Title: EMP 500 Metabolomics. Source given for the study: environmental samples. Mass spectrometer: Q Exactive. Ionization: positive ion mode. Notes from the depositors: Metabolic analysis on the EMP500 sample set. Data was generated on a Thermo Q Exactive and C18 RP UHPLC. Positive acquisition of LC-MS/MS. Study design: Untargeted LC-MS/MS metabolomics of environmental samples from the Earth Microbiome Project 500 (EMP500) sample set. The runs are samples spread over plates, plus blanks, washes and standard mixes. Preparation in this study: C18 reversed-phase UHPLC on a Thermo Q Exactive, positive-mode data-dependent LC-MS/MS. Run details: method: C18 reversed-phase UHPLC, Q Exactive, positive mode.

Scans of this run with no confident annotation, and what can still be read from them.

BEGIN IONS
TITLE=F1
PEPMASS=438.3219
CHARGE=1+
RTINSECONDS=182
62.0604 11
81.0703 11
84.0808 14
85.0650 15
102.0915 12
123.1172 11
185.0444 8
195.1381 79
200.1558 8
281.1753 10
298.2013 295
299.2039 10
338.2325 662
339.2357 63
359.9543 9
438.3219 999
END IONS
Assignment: Tentative composition C25H44NO5+. This scan alone may not settle the call. (p = 0.80).
Peak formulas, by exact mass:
  438.3219: C25H44NO5+ (precursor)
  338.2325: C19H32NO4+
  298.2013: C16H28NO4+
  195.1381: C12H19O2+

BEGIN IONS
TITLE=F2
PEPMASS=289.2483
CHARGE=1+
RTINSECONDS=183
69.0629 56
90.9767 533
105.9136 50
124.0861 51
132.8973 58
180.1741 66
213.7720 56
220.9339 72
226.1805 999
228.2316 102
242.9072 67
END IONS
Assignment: Likely formula C15H29NO3 ([M+NH4]+, ion C15H33N2O3+). This scan alone may not settle the call. (p = 0.76).
Peak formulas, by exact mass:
  228.2316: C14H30NO+ loss of CH3NO2
  226.1805: C13H24NO2+ loss of C2H9NO
  180.1741: C12H22N+
Possible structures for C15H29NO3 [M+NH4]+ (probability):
  CN(C)C(=O)CCCCCCCCCCCC(=O)O (in silico), p=0.04
  CCNC(=O)CCCCCCCCCCCC(=O)O (in silico), p=0.04
  N-Dodecanoyl-N-methylglycine, CCCCCCCCCCCC(=O)N(C)CC(=O)O, p=0.03
  Gly-C13:0, CCCCCCCCCCCCC(=O)NCC(=O)O, p=0.03
  not listed, p=0.86

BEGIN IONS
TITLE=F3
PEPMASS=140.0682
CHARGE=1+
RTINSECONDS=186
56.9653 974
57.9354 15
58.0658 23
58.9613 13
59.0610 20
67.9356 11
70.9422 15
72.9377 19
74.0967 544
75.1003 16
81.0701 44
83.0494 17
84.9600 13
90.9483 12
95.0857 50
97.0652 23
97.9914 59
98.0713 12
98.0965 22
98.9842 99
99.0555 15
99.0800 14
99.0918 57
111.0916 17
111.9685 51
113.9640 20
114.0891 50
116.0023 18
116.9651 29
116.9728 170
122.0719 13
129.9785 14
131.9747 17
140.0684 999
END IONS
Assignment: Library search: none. Formula: undetermined.

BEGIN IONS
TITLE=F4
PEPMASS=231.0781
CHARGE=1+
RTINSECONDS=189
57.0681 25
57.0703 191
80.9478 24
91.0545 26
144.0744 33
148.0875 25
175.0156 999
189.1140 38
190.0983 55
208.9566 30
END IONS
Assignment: Likely formula C10H15O4P ([M+H]+, ion C10H16O4P+). (p = 0.88).
Peak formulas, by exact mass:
  175.0156: C6H8O4P+ loss of C4H8
  57.0703: C4H9+
Possible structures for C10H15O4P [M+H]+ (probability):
  (4-tert-butylphenyl) dihydrogen phosphate, CC(C)(C)c1ccc(OP(=O)(O)O)cc1, p=0.10
  not listed, p=0.90

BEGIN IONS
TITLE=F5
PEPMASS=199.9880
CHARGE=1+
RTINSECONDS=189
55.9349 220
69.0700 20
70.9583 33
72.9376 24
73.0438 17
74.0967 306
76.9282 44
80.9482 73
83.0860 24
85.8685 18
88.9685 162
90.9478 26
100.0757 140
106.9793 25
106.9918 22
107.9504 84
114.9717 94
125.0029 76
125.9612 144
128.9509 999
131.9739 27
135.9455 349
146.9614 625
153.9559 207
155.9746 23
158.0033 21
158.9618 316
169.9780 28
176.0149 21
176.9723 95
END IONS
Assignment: Reads as inorganic or metal-containing ion. (p = 0.80)

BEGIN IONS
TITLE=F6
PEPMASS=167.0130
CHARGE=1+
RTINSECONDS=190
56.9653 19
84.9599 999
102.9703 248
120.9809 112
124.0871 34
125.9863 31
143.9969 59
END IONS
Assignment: Reads as inorganic or metal-containing ion. (p = 0.80)

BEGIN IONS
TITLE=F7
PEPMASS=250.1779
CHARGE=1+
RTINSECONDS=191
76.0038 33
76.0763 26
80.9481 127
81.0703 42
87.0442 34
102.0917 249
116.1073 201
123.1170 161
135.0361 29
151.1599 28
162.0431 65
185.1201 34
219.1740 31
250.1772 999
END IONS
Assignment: [M+Na]+ of C13H25NO2; a weak lead is 1-(heptan-2-ylamino)cyclopentane-1-carboxylic acid, CCCCCC(C)NC1(C(=O)O)CCCC1 or something close to it. This ion alone may not settle the call. (p = 0.54).
Peak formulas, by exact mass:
  250.1772: C13H25NNaO2+ (precursor)
  123.1170: C9H15+
  116.1073: C6H14NO+
  102.0917: C5H12NO+
  87.0442: C4H7O2+
  81.0703: C6H9+
  76.0763: C3H10NO+

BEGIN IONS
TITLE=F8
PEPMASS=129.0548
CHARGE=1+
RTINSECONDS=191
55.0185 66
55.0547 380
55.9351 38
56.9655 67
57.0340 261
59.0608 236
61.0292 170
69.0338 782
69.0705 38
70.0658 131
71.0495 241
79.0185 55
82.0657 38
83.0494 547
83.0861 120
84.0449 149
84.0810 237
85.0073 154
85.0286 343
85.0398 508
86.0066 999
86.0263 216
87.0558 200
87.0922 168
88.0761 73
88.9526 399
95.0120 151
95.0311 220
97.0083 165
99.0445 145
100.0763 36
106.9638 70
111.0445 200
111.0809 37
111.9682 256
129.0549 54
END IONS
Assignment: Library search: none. Formula: undetermined. Mass differences fit H2O to 111.0445, CH2O2 to 83.0494, C2H4O2 to 69.0338, C2H2O3 to 55.0547. By mass alone: 111.0445 C6H7O2+, 99.0445 C5H7O2+, 87.0558 C3H7N2O+, 85.0398 C3H5N2O+, 85.0286 C4H5O2+, 84.0449 C4H6NO+, 71.0495 C4H7O+, 69.0338 C4H5O+, 61.0292 C2H5O2+, 59.0608 C2H7N2+, 57.0340 C3H5O+, 55.0547 C4H7+, 55.0185 C3H3O+.

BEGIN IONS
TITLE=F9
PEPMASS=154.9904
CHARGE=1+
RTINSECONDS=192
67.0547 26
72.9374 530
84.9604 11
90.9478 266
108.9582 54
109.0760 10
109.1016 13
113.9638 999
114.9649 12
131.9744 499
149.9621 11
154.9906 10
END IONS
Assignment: Reads as inorganic or metal-containing ion. (p = 0.80)

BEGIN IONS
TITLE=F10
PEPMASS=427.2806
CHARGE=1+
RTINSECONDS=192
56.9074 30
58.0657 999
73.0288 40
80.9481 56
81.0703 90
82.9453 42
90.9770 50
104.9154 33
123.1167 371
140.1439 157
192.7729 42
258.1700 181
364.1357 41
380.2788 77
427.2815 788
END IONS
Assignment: Likely formula C22H38N2O6 ([M+H]+, ion C22H39N2O6+). (p = 0.75).
Peak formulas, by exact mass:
  427.2815: C22H39N2O6+ (precursor)
  258.1700: C13H24NO4+
  140.1439: C9H18N+
  123.1167: C9H15+
  81.0703: C6H9+
  58.0657: C3H8N+

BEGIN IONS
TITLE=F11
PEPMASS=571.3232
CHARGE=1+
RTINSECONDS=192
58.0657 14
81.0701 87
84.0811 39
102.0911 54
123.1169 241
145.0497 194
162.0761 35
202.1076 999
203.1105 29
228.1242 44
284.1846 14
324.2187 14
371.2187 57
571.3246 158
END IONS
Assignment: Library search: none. Candidate ion formulas, none certain: C28H47N2O10+ 0.22. By mass alone: 123.1169 C9H15+, 81.0701 C6H9+.

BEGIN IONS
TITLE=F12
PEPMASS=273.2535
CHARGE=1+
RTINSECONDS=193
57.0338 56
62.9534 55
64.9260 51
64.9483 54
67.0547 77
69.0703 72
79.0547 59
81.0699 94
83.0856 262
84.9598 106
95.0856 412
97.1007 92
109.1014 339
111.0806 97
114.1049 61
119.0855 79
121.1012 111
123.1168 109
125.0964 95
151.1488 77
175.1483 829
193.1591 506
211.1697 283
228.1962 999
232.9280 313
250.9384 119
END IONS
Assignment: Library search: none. Formula: undetermined. Mass differences fit C2H7N to 228.1962. By mass alone: 123.1168 C9H15+, 109.1014 C8H13+, 97.1007 C7H13+, 95.0856 C7H11+, 83.0856 C6H11+, 81.0699 C6H9+, 69.0703 C5H9+, 67.0547 C5H7+, 57.0338 C3H5O+.

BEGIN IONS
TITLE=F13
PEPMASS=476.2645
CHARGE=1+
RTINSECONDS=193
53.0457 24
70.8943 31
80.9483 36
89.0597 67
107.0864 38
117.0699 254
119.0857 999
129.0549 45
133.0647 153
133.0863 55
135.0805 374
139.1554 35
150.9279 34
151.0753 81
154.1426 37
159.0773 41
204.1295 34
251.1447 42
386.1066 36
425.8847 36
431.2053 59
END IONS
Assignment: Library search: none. Candidate ion formulas, none certain: C26H38NO7+ 0.37. By mass alone: 119.0857 C9H11+, 117.0699 C9H9+, 89.0597 C4H9O2+.

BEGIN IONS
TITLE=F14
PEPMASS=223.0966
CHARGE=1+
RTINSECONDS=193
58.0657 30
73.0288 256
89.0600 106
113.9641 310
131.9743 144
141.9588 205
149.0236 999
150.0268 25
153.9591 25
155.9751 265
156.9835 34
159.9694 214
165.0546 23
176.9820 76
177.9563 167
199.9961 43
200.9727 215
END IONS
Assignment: Best structure, with high confidence: Diethyl phthalate, CCOC(=O)c1ccccc1C(=O)OCC (C12H14O4, [M+H]+). Much of the strong signal is not assigned to this ion.

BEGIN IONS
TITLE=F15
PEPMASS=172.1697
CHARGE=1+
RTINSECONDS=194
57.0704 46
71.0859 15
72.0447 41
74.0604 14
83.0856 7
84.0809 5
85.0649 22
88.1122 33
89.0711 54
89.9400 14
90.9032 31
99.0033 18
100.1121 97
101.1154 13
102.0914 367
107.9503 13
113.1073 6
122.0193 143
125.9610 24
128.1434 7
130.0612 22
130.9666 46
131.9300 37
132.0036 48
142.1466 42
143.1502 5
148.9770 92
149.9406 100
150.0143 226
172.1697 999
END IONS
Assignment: Likely formula C10H21NO ([M+H]+, ion C10H22NO+).
